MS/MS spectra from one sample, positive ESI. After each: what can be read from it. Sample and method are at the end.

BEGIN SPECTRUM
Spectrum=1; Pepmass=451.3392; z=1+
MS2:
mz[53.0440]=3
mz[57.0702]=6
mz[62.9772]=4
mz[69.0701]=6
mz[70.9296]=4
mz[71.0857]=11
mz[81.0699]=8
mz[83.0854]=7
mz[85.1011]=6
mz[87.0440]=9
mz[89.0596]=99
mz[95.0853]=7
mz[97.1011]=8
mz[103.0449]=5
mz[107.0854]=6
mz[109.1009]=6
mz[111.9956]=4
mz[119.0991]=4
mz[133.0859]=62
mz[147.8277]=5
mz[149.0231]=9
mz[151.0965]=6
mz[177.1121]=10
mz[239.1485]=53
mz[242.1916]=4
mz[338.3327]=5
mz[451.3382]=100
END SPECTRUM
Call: Fragments with one fitting formula: 151.0965 C6H15O4+, 133.0859 C6H13O3+, 109.1009 C8H13+, 107.0854 C8H11+, 97.1011 C7H13+, 95.0853 C7H11+, 89.0596 C4H9O2+, 87.0440 C4H7O2+, 85.1011 C6H13+, 83.0854 C6H11+, 81.0699 C6H9+, 71.0857 C5H11+, 69.0701 C5H9+, 57.0702 C4H9+. Possible markers: 133.0859 (polyethylene glycol unit), 89.0596 (polyethylene glycol unit). RT 435 s.

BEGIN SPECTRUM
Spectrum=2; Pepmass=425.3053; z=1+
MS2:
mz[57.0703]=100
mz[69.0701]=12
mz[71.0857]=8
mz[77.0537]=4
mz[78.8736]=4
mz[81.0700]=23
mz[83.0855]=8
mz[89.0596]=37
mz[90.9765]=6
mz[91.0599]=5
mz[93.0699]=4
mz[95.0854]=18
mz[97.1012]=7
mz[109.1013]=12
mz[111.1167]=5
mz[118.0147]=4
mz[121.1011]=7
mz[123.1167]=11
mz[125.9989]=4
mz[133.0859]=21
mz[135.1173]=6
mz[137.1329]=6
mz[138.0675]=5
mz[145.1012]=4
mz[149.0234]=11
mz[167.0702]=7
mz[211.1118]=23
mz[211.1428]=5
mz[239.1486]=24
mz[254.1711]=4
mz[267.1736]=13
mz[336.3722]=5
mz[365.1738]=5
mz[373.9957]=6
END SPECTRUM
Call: Likely formula C28H40O3 ([M+H]+, ion C28H41O3+). Confidence 0.79. RT 436 s.
Annotated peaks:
  267.1736 = C19H23O+
  211.1118 = C15H15O+
  167.0702 = C9H11O3+
  149.0234 = C8H5O3+
  145.1012 = C11H13+
  137.1329 = C10H17+
  135.1173 = C10H15+
  111.1167 = C8H15+
  109.1013 = C8H13+
  97.1012 = C7H13+
  95.0854 = C7H11+
  93.0699 = C7H9+
  83.0855 = C6H11+
  81.0700 = C6H9+
  71.0857 = C5H11+
  69.0701 = C5H9+
  57.0703 = C4H9+

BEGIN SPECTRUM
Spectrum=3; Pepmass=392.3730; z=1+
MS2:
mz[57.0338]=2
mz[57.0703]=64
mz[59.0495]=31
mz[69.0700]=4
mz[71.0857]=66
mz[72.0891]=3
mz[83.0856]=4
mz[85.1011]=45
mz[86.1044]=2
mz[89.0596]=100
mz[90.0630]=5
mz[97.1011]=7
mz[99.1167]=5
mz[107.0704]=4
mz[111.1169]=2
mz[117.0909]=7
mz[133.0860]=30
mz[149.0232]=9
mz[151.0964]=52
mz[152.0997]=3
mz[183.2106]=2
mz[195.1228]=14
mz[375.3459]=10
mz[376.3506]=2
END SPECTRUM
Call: [M+NH4]+ of C22H46O4; a weak lead is 2-[2-(2-hexadecoxyethoxy)ethoxy]ethanol, CCCCCCCCCCCCCCCCOCCOCCOCCO or something close to it. Confidence 0.65. RT 434 s.
Structure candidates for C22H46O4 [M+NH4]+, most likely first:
  2-[2-(2-hexadecoxyethoxy)ethoxy]ethanol, CCCCCCCCCCCCCCCCOCCOCCOCCO: 65%
  not listed: 35%
Annotated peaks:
  375.3459 = C22H47O4+ (loss of NH3)
  151.0964 = C6H15O4+
  117.0909 = C6H13O2+
  107.0704 = C4H11O3+
  99.1167 = C7H15+
  97.1011 = C7H13+
  85.1011 = C6H13+
  83.0856 = C6H11+
  71.0857 = C5H11+
  59.0495 = C3H7O+
  57.0703 = C4H9+

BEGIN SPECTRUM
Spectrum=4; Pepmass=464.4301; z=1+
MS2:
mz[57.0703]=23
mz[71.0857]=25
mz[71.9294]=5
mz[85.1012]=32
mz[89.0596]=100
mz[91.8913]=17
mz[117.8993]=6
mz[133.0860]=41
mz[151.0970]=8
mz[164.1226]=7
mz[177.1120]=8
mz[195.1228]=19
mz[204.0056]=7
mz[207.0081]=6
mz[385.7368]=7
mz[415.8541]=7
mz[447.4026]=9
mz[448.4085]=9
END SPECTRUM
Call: [M+NH4]+ of C26H54O5; a weak lead is 2-[2-[2-(2-octadecoxyethoxy)ethoxy]ethoxy]ethanol, CCCCCCCCCCCCCCCCCCOCCOCCOCCOCCO or something close to it. Likely class: Organooxygen compounds. Confidence 0.65. RT 460 s.
Structure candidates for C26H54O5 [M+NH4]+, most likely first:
  2-[2-[2-(2-octadecoxyethoxy)ethoxy]ethoxy]ethanol, CCCCCCCCCCCCCCCCCCOCCOCCOCCOCCO: 65%
  not listed: 35%
Annotated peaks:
  195.1228 = C8H19O5+
  151.0970 = C6H15O4+
  85.1012 = C6H13+
  71.0857 = C5H11+
  57.0703 = C4H9+

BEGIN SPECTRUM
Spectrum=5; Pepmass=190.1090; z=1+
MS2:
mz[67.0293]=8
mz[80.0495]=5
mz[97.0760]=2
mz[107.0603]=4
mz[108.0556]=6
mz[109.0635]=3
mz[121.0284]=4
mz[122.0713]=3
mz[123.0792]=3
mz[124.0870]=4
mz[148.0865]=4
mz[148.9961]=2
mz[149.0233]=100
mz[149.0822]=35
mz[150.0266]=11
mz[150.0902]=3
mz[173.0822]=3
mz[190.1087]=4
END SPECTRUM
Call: Ion formula probably C9H12N5+. Much of the strong signal is not assigned to this ion. RT 446 s.

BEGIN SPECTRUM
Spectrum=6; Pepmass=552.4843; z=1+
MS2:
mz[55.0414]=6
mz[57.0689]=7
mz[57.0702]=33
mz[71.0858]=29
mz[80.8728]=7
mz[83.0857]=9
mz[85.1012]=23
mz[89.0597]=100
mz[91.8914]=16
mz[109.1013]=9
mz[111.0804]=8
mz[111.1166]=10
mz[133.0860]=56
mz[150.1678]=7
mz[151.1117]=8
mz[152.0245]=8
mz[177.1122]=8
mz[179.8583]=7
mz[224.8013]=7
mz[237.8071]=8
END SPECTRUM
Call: [M+NH4]+ of C30H62O7; a weak lead is CCCCCCCCCCCCCCCCCCOCCOCCOCCOCCOCCOCCO or something close to it. Likely class: Organooxygen compounds. Confidence 0.60. RT 459 s.
Structure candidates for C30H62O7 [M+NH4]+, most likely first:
  CCCCCCCCCCCCCCCCCCOCCOCCOCCOCCOCCOCCO: 60%
  not listed: 40%
Annotated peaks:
  151.1117 = C10H15O+
  111.1166 = C8H15+
  111.0804 = C7H11O+
  109.1013 = C8H13+
  85.1012 = C6H13+
  83.0857 = C6H11+
  71.0858 = C5H11+
  57.0702 = C4H9+
  57.0689 = C4H9+

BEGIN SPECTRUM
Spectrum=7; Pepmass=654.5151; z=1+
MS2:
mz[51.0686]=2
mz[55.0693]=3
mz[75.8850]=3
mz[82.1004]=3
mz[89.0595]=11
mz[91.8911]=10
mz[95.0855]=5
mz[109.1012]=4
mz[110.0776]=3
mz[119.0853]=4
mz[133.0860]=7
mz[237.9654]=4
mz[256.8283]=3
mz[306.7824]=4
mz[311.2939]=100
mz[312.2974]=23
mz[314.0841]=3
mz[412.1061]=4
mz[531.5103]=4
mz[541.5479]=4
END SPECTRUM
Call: Fragments with one fitting formula: 133.0860 C6H13O3+, 89.0595 C4H9O2+. RT 440 s.

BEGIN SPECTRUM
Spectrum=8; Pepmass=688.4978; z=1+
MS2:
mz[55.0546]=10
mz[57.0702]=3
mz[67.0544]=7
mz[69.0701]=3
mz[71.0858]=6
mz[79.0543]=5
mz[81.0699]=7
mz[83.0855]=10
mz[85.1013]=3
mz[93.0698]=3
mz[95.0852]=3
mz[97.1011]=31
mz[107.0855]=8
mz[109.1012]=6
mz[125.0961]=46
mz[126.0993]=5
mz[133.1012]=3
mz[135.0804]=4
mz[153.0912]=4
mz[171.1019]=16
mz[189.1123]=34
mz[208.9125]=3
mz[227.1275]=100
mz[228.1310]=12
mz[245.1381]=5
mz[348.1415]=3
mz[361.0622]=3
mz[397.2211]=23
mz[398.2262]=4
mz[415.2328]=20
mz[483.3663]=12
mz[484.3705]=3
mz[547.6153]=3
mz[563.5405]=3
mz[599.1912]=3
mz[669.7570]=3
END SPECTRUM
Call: Ion formula probably C37H70NO10+. RT 439 s.
Annotated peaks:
  415.2328 = C21H35O8+
  245.1381 = C12H21O5+
  227.1275 = C12H19O4+
  189.1123 = C9H17O4+
  171.1019 = C9H15O3+
  153.0912 = C9H13O2+
  125.0961 = C8H13O+
  109.1012 = C8H13+
  107.0855 = C8H11+
  97.1011 = C7H13+
  83.0855 = C6H11+
  81.0699 = C6H9+
  79.0543 = C6H7+
  71.0858 = C5H11+
  67.0544 = C5H7+
  55.0546 = C4H7+

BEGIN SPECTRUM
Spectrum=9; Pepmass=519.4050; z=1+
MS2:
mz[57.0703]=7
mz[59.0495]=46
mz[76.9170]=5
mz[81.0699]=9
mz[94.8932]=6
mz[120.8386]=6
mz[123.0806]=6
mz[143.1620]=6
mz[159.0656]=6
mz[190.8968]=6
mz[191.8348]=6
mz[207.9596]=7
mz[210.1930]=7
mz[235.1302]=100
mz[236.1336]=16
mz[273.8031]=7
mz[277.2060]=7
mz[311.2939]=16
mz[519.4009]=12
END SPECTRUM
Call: Fragments with one fitting formula: 159.0656 C7H11O4+, 123.0806 C8H11O+, 81.0699 C6H9+, 59.0495 C3H7O+, 57.0703 C4H9+. RT 437 s.

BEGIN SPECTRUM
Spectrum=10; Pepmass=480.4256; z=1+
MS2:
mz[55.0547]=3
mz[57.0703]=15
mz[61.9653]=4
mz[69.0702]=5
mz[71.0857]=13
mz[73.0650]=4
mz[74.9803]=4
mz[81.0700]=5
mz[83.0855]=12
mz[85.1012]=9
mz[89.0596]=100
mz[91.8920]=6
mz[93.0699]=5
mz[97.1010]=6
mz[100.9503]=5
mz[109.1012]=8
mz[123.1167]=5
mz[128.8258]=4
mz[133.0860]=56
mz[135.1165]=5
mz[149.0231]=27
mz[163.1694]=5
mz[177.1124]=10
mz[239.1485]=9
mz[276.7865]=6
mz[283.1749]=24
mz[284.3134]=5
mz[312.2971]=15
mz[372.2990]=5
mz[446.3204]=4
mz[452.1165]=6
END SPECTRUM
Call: Likely formula C26H54O6 ([M+NH4]+, ion C26H58NO6+). Confidence 0.86. RT 434 s.
Structure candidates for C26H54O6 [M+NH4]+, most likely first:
  2-[2-[2-[2-(2-hexadecoxyethoxy)ethoxy]ethoxy]ethoxy]ethanol, CCCCCCCCCCCCCCCCOCCOCCOCCOCCOCCO: 46%
  not listed: 54%
Annotated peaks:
  239.1485 = C10H23O6+
  135.1165 = C10H15+
  109.1012 = C8H13+
  97.1010 = C7H13+
  93.0699 = C7H9+
  85.1012 = C6H13+
  83.0855 = C6H11+
  81.0700 = C6H9+
  71.0857 = C5H11+
  69.0702 = C5H9+
  57.0703 = C4H9+

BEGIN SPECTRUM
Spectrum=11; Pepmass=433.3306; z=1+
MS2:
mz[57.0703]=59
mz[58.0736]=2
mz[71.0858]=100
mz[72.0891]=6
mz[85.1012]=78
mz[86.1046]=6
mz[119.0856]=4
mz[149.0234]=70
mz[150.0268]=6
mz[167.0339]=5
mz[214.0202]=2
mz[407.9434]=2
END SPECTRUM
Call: Likely formula C27H44O4 ([M+H]+, ion C27H45O4+). Likely class: Benzene and substituted derivatives. Confidence 0.91. RT 463 s.
Structure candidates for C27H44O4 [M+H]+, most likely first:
  CC(C)CCCCCCCOC(=O)c1ccccc1C(=O)OCCCCCCC(C)C: 14%
  2-O-decyl 1-O-nonyl benzene-1,2-dicarboxylate, CCCCCCCCCCOC(=O)c1ccccc1C(=O)OCCCCCCCCC: 9%
  not listed: 77%
Annotated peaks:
  167.0339 = C8H7O4+
  149.0234 = C8H5O3+
  119.0856 = C9H11+
  85.1012 = C6H13+
  71.0858 = C5H11+
  57.0703 = C4H9+

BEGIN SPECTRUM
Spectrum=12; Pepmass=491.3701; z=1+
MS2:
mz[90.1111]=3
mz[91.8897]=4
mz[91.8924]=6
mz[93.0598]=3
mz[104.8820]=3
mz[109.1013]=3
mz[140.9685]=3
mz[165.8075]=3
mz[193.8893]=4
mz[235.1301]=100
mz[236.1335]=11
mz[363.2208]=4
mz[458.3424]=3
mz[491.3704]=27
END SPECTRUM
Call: Likely formula C28H52O5 ([M+Na]+, ion C28H52NaO5+). Another ion of the same compound would help confirm this. Confidence 0.84. RT 440 s.
Annotated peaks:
  491.3704 = C28H52NaO5+ (precursor)
  235.1301 = C12H20NaO3+

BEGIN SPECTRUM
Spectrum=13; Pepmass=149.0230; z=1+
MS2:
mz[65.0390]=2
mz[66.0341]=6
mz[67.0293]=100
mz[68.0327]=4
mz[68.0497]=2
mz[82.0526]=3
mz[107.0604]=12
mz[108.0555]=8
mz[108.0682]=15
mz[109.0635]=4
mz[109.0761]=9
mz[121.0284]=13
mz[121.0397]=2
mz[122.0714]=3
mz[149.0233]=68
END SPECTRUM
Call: Ion formula probably C8H5O3+. The call may need more than this one scan. Much of the strong signal is not assigned to this ion. RT 447 s.

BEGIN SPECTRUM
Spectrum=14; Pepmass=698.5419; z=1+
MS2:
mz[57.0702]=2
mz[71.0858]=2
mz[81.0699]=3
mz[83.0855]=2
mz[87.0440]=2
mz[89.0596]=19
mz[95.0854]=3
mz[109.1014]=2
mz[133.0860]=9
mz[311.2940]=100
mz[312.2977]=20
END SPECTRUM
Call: Likely CCCCCCCCCCCCCCCCCC(=O)OCCOCCOCCOCCOCCOCCOCCOCCOCCO or a close isomer (C36H72O11, [M+NH4]+). Likely class: Fatty Acyls. Confidence 0.74. RT 438 s.
Structure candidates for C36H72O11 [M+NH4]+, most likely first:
  CCCCCCCCCCCCCCCCCC(=O)OCCOCCOCCOCCOCCOCCOCCOCCOCCO: 74%
  not listed: 26%
Annotated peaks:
  311.2940 = C20H39O2+
  133.0860 = C6H13O3+
  89.0596 = C4H9O2+

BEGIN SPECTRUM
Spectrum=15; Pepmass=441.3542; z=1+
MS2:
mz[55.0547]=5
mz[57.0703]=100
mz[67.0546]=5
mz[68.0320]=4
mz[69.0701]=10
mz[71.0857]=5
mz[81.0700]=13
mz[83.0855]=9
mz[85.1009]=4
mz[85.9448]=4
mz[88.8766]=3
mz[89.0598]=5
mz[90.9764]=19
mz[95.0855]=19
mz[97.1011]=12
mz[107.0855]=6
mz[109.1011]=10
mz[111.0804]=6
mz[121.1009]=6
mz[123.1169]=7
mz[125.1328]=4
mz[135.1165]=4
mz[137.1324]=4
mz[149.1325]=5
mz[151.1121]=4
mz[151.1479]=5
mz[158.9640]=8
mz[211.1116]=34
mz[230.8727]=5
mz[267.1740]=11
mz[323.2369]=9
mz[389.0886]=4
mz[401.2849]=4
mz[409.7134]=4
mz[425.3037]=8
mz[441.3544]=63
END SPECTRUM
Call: [M+Na]+ of C24H50O5; a weak lead is CCCCCCCCCCCCOCC(C)OCC(C)OCC(C)OCC(C)O or something close to it. Likely class: Organooxygen compounds. Another ion of the same compound would help confirm this. Confidence 0.50. RT 433 s.
Annotated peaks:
  441.3544 = C24H50NaO5+ (precursor)
  151.1479 = C11H19+
  149.1325 = C11H17+
  135.1165 = C10H15+
  111.0804 = C7H11O+
  109.1011 = C8H13+
  107.0855 = C8H11+
  97.1011 = C7H13+
  95.0855 = C7H11+
  83.0855 = C6H11+
  81.0700 = C6H9+
  71.0857 = C5H11+
  69.0701 = C5H9+
  67.0546 = C5H7+
  57.0703 = C4H9+
  55.0547 = C4H7+

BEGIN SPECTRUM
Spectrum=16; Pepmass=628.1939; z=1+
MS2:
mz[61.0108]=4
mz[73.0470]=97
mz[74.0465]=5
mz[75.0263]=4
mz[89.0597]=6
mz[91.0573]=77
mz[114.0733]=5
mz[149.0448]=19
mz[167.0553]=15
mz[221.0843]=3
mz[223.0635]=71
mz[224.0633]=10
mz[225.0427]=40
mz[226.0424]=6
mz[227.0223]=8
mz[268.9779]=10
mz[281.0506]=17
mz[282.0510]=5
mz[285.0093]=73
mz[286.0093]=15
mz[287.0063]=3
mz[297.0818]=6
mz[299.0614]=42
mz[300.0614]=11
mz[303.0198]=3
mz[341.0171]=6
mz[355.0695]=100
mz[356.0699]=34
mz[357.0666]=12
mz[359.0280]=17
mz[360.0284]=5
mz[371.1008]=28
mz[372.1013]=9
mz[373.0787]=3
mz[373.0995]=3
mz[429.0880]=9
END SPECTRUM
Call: Fragments with one fitting formula: 149.0448 C5H9O5+, 89.0597 C4H9O2+. RT 437 s.

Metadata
Mass spectrometer: Q Exactive
Run type: blank
Data set: Mice GI lumen contents
Tags: Metabolomics, Mice, Mice GI contents
